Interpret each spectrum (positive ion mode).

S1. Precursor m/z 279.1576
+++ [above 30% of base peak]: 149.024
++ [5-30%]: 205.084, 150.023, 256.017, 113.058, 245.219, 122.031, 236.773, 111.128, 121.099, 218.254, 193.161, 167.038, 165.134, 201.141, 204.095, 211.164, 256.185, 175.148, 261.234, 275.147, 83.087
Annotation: [M+H]+ of C16H22O4; a weak lead is Dibutyl phthalate, CCCCOC(=O)c1ccccc1C(=O)OCCCC or something close to it. Likely class: Benzene and substituted derivatives. tR 389 s.
Chance of each structure for C16H22O4 [M+H]+: Dibutyl phthalate, CCCCOC(=O)c1ccccc1C(=O)OCCCC: 24%; Diisobutyl phthalate, CC(C)COC(=O)c1ccccc1C(=O)OCC(C)C: 3%; none of these: 73%
Peak formulas, by exact mass: 149.024 C8H5O3+ (C8H18O lost); 175.148 C13H19+ (C3H4O4 lost)

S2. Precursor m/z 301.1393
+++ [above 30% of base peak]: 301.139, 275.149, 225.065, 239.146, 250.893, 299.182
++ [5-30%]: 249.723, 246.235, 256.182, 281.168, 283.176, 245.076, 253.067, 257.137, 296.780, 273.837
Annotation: Ion formula probably C16H22NaO4+. This scan alone may not settle the call. Some main peaks are unassigned, so the spectrum may be mixed. tR 389 s.

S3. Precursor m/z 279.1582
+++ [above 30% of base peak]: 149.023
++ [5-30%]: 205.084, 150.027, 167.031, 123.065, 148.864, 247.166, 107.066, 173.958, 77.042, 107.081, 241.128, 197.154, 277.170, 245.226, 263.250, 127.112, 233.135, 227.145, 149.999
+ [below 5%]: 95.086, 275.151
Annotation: [M+H]+ of C16H22O4; a weak lead is Dibutyl phthalate, CCCCOC(=O)c1ccccc1C(=O)OCCCC or something close to it. Likely class: Benzene and substituted derivatives. tR 391 s.
Chance of each structure for C16H22O4 [M+H]+: Dibutyl phthalate, CCCCOC(=O)c1ccccc1C(=O)OCCCC: 24%; Diisobutyl phthalate, CC(C)COC(=O)c1ccccc1C(=O)OCC(C)C: 4%; none of these: 72%
Peak formulas, by exact mass: 95.086 C7H11+ (C9H12O4 lost); 123.065 C4H11O4+ (C12H12 lost); 127.112 C8H15O+ (C8H8O3 lost); 149.023 C8H5O3+ (C8H18O lost); 197.154 C12H21O2+ (C4H2O2 lost); 205.084 C12H13O3+ (C4H10O lost)

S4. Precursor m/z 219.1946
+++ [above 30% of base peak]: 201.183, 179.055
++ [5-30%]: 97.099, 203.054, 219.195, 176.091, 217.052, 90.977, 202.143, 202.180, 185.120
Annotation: Ion formula probably C12H27O3+. This scan alone may not settle the call. Some main peaks are unassigned, so the spectrum may be mixed. tR 391 s.

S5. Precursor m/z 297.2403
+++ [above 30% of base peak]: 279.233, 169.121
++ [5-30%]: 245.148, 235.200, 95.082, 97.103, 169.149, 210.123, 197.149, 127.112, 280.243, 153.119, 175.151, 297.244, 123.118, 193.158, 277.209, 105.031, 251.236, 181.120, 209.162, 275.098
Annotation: The ion is C18H33O3+. This scan alone may not settle the call. Some main peaks are unassigned, so the spectrum may be mixed. tR 393 s.

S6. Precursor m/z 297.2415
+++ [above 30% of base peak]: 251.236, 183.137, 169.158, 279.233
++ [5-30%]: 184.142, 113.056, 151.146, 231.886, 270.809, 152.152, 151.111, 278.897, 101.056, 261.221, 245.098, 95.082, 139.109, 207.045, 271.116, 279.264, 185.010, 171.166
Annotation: Ion formula probably C18H33O3+. tR 397 s.

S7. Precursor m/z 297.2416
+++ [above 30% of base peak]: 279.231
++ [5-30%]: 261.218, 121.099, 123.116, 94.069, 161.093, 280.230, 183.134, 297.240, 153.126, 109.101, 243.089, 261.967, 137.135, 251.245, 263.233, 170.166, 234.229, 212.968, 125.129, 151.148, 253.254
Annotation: The ion is C18H33O3+. tR 398 s.

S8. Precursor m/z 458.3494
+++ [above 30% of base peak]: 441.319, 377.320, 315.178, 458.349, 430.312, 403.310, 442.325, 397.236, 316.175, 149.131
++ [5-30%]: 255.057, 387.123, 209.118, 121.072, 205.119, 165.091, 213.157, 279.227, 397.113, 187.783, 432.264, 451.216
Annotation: Ion formula probably C25H48NO6+. This scan alone may not settle the call. Some main peaks are unassigned, so the spectrum may be mixed. tR 400 s.

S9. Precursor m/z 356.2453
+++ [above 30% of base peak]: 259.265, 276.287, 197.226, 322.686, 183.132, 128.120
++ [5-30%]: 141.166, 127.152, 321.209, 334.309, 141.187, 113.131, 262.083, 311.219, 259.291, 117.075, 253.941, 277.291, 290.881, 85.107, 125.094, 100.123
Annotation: Ion formula probably C19H34NO5+. This scan alone may not settle the call. Some main peaks are unassigned, so the spectrum may be mixed. tR 402 s.

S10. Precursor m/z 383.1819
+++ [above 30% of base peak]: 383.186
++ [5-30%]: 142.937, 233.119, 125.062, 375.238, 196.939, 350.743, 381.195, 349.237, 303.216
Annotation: Ion formula probably C21H28NaO5+. This scan alone may not settle the call. tR 403 s.

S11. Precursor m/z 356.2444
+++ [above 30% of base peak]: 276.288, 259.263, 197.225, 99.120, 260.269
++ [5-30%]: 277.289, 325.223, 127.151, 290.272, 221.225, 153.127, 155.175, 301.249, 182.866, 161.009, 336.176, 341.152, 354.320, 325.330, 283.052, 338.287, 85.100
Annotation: Ion formula probably C19H34NO5+. This scan alone may not settle the call. Some main peaks are unassigned, so the spectrum may be mixed. tR 404 s.

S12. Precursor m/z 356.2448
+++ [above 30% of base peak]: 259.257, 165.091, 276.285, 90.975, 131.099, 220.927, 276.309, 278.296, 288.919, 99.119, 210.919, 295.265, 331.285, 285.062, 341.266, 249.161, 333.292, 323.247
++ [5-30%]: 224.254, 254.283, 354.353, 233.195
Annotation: Ion formula probably C19H34NO5+. This scan alone may not settle the call. Some main peaks are unassigned, so the spectrum may be mixed. tR 405 s.

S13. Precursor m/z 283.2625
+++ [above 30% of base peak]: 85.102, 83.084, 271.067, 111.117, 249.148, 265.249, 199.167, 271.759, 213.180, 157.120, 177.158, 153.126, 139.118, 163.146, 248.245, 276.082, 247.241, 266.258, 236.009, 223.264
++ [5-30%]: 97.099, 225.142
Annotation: Ion formula probably C18H35O2+. Some main peaks are unassigned, so the spectrum may be mixed. tR 406 s.

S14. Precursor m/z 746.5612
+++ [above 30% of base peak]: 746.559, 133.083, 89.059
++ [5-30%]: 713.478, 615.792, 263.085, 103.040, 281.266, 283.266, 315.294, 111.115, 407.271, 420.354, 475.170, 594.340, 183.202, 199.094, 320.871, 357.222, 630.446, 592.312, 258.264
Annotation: Ion formula probably C37H80NO13+. This scan alone may not settle the call. Some main peaks are unassigned, so the spectrum may be mixed. tR 409 s.

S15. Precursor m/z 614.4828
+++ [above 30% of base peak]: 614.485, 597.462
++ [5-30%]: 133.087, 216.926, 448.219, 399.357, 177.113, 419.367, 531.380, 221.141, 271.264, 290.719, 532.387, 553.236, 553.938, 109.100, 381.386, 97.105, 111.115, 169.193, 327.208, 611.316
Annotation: The ion is C31H68NO10+. This scan alone may not settle the call. tR 410 s.

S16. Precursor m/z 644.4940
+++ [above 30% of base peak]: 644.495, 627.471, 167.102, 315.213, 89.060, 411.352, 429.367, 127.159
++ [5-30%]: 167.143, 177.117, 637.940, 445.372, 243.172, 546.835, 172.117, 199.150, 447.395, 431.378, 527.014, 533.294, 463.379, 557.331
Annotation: The ion is C32H70NO11+. This scan alone may not settle the call. tR 411 s.

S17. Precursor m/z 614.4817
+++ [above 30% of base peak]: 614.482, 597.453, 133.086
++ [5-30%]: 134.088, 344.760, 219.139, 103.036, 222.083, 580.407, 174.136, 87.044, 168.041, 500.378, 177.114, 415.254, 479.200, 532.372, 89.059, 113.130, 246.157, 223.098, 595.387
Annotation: The ion is C31H68NO10+. This scan alone may not settle the call. tR 411 s.

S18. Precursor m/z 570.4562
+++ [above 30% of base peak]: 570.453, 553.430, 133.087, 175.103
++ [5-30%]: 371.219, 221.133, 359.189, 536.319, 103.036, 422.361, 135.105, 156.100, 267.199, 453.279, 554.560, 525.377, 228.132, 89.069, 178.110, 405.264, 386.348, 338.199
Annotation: Mass differences fit NH3 to 553.430. tR 412 s.

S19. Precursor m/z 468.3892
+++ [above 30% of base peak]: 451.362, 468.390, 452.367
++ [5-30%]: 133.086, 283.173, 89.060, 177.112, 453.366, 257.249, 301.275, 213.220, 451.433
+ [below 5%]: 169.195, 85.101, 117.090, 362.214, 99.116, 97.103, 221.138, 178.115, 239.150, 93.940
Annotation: [M+NH4]+ of C24H50O7; a weak lead is Hexaethylene glycol monododecyl ether, CCCCCCCCCCCCOCCOCCOCCOCCOCCOCCO or something close to it. Likely class: Organooxygen compounds. tR 412 s.
Chance of each structure for C24H50O7 [M+NH4]+: Hexaethylene glycol monododecyl ether, CCCCCCCCCCCCOCCOCCOCCOCCOCCOCCO: 69%; none of these: 31%
Peak formulas, by exact mass: 85.101 C6H13+; 117.090 C6H13O2+; 169.195 C12H25+; 213.220 C14H29O+; 257.249 C16H33O2+; 283.173 C12H27O7+ (C12H27N lost); 451.362 C24H51O7+ (NH3 lost); 468.390 C24H54NO7+ precursor

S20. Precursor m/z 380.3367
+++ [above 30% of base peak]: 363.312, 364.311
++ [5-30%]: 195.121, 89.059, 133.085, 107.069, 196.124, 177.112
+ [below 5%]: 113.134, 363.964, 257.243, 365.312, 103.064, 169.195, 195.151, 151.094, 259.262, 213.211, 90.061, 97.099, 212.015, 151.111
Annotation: [M+NH4]+ of C20H42O5; probably 3,6,9,12-Tetraoxatetracosan-1-ol, CCCCCCCCCCCCOCCOCCOCCOCCO or a near isomer. Likely class: Organooxygen compounds. tR 414 s.
Chance of each structure for C20H42O5 [M+NH4]+: 3,6,9,12-Tetraoxatetracosan-1-ol, CCCCCCCCCCCCOCCOCCOCCOCCO: 82%; none of these: 18%
Peak formulas, by exact mass: 107.069 C4H11O3+; 195.121 C8H19O5+ (C12H27N lost); 363.312 C20H43O5+ (NH3 lost)

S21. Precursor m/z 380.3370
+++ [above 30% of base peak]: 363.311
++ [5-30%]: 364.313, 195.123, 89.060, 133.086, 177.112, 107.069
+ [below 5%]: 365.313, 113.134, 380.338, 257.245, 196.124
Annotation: [M+NH4]+ of C20H42O5; probably 3,6,9,12-Tetraoxatetracosan-1-ol, CCCCCCCCCCCCOCCOCCOCCOCCO or a near isomer. Likely class: Organooxygen compounds. tR 415 s.
Chance of each structure for C20H42O5 [M+NH4]+: 3,6,9,12-Tetraoxatetracosan-1-ol, CCCCCCCCCCCCOCCOCCOCCOCCO: 85%; none of these: 15%
Peak formulas, by exact mass: 107.069 C4H11O3+; 195.123 C8H19O5+ (C12H27N lost); 363.311 C20H43O5+ (NH3 lost); 380.338 C20H46NO5+ precursor

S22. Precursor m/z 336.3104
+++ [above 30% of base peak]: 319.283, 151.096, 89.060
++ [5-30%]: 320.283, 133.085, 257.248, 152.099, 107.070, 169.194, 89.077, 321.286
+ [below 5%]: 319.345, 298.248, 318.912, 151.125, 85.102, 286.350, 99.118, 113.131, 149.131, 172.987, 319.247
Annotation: [M+NH4]+ of C18H38O4; probably Triethylene Glycol Monododecyl Ether, CCCCCCCCCCCCOCCOCCOCCO or a near isomer. Likely class: Organooxygen compounds. tR 415 s.
Chance of each structure for C18H38O4 [M+NH4]+: Triethylene Glycol Monododecyl Ether, CCCCCCCCCCCCOCCOCCOCCO: 78%; none of these: 22%
Peak formulas, by exact mass: 85.102 C6H13+; 107.070 C4H11O3+; 151.096 C6H15O4+ (C12H27N lost); 169.194 C12H25+ (C6H17NO4 lost); 257.248 C16H33O2+ (C2H9NO2 lost); 319.283 C18H39O4+ (NH3 lost)

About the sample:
Organism or sample type: Homo sapiens
Instrument: maXis
Sample metadata: treatment: personal products resumed; method: C18 positive ESI, maXis Q-TOF; clinical group: healthy; time: week 8.5; material: skin swab, Foot
Project: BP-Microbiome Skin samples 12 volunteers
